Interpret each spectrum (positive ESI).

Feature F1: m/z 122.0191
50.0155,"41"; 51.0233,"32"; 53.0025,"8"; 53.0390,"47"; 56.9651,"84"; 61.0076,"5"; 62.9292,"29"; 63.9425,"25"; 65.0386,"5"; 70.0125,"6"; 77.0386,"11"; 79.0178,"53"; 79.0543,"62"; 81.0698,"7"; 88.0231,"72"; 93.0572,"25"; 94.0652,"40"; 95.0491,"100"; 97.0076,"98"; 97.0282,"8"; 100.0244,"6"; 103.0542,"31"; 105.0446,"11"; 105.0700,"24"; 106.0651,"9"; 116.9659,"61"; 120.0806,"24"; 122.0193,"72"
By mass alone: 77.0386 C6H5+, 51.0233 C4H3+. Observed at 0.7 min.

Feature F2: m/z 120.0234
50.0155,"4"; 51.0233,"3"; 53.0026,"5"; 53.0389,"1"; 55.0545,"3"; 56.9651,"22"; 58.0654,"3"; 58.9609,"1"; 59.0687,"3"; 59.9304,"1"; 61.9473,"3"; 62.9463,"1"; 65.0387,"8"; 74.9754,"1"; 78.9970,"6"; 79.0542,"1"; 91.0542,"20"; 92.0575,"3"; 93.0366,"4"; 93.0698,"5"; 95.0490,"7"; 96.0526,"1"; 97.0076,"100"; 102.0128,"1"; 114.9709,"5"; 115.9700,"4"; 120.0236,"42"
Not annotated. Observed at 0.7 min.

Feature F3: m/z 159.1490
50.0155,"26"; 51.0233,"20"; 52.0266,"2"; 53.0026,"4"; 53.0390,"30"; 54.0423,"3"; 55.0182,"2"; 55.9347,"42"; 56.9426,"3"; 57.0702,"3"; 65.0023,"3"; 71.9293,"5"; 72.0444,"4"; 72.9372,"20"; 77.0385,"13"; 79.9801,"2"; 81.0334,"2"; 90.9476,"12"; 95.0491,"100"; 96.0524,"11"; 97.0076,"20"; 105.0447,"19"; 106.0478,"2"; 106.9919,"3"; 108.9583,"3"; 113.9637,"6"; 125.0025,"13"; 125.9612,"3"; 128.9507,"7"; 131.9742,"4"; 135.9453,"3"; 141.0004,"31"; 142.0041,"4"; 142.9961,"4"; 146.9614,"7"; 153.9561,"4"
Best ion formula, uncertain: C8H19N2O+. Much of the strong signal is not assigned to this ion. Observed at 0.7 min.

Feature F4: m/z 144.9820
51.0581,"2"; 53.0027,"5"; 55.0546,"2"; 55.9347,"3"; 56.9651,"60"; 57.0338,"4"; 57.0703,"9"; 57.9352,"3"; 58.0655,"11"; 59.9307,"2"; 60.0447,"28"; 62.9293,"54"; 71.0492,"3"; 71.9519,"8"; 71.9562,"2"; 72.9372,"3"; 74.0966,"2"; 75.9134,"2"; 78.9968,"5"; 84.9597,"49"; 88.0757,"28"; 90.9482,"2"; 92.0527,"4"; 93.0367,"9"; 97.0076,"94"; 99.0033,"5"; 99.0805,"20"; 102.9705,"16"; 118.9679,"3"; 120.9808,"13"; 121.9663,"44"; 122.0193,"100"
Likely inorganic or metal-containing ion. A better scan would help confirm this. Observed at 0.7 min.

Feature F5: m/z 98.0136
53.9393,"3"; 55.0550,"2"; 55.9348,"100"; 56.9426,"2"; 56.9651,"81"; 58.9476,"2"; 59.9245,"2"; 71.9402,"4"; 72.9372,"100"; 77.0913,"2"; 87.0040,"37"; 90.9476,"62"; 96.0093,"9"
Likely inorganic or metal-containing ion. Observed at 0.7 min.

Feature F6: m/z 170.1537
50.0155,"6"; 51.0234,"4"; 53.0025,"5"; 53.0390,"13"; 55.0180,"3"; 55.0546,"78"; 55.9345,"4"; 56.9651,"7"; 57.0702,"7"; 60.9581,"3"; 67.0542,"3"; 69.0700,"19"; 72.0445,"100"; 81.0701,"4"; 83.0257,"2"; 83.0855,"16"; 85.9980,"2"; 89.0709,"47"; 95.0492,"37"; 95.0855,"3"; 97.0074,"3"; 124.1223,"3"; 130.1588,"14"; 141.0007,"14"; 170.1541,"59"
C10H20NO+; most likely C10H19NO as [M+H]+. No structure assigned. Observed at 0.7 min.
Peak assignments: 170.1541: C10H20NO+ (precursor) | 83.0855: C6H11+ loss of C4H9NO | 81.0701: C6H9+ loss of C4H11NO | 72.0445: C3H6NO+ loss of C7H14 | 69.0700: C5H9+ | 57.0702: C4H9+ | 55.0546: C4H7+ | 53.0390: C4H5+ | 53.0025: C3HO+

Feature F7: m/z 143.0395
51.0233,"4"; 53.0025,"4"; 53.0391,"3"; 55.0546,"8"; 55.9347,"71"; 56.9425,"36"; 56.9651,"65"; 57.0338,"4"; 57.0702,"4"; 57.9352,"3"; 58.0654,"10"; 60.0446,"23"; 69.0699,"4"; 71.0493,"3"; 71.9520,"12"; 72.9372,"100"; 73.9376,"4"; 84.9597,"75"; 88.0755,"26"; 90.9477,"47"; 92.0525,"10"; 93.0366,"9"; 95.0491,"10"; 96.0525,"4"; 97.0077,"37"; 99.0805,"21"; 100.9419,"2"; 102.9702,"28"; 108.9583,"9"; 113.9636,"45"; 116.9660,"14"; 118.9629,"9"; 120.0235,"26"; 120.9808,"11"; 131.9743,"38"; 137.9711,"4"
No annotation. Observed at 0.7 min.

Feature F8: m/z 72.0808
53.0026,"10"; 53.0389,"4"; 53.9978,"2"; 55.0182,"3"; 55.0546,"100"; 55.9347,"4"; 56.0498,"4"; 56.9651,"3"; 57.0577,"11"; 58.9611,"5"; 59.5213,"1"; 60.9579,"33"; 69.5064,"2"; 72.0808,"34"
C4H10N+; most likely C4H9N as [M+H]+. No structure assigned. Observed at 0.7 min.
Peak assignments: 72.0808: C4H10N+ (precursor) | 56.0498: C3H6N+ loss of CH4 | 55.0546: C4H7+ loss of NH3
Candidates for C4H9N [M+H]+, with the chance of each: Pyrrolidine, C1CCNC1 0.12 | 2,3-dimethylaziridine, CC1NC1C 0.04 | 2,2-dimethylaziridine, CC1(C)CN1 0.04 | butan-2-imine, CCC(C)=N 0.03 | something else 0.77

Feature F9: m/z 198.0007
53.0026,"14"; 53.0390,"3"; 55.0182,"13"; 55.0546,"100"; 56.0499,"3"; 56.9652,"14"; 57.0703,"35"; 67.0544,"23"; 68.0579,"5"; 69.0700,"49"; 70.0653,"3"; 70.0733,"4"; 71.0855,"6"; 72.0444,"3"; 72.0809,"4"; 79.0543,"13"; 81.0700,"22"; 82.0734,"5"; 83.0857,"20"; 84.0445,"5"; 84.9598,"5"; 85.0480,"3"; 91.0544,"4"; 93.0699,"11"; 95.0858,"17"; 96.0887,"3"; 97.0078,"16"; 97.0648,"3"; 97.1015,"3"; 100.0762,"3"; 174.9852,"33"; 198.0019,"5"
No annotation. Observed at 0.7 min.

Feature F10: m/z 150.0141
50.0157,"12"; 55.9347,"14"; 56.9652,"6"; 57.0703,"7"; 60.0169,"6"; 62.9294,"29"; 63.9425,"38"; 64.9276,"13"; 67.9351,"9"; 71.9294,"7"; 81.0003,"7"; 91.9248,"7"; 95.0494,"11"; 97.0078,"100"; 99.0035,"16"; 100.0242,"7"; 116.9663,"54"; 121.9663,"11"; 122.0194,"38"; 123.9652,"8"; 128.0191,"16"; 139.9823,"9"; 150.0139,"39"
Mass differences fit CO to 122.0194. Observed at 0.8 min.

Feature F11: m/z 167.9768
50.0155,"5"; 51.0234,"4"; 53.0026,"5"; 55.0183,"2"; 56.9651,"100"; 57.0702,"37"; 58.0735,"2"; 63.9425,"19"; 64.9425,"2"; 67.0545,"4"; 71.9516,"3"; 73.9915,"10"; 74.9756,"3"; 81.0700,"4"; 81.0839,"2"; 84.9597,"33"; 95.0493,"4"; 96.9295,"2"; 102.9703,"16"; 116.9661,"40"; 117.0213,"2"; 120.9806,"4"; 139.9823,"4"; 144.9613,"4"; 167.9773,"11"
Likely inorganic or metal-containing ion. Observed at 0.8 min.

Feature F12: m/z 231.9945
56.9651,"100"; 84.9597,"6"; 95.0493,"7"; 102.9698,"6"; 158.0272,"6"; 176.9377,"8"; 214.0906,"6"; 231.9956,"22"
Reads as calcium adduct ion (CaC12H4N2O+). Observed at 0.8 min.

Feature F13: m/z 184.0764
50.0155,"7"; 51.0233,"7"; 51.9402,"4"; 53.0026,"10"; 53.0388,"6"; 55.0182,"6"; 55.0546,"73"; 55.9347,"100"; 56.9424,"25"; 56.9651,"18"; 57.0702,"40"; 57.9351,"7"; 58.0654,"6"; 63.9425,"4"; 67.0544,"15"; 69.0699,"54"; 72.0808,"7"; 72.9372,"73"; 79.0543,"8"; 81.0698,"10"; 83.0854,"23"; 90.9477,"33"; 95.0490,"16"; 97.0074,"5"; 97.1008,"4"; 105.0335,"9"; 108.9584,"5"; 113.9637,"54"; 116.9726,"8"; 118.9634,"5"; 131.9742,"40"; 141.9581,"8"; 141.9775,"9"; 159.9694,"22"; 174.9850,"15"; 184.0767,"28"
By mass alone: 58.0654 C3H8N+, 51.0233 C4H3+. Observed at 0.8 min.

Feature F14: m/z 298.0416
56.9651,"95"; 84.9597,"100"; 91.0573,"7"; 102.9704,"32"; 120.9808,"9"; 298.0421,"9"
Likely inorganic or metal-containing ion. A better scan would help confirm this. Observed at 0.8 min.

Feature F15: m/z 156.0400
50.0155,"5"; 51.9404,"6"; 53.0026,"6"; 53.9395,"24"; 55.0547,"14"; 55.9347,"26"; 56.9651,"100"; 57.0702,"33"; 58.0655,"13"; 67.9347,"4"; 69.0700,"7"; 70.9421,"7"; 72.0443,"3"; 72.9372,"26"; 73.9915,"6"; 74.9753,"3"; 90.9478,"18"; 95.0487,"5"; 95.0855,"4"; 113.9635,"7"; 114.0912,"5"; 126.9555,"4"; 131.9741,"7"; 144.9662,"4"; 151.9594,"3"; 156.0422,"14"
Unknown. Observed at 0.8 min.

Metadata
Source: Homo sapiens
MS platform: Q Exactive
Clinical group: first episode psychosis
Material: plasma
Project: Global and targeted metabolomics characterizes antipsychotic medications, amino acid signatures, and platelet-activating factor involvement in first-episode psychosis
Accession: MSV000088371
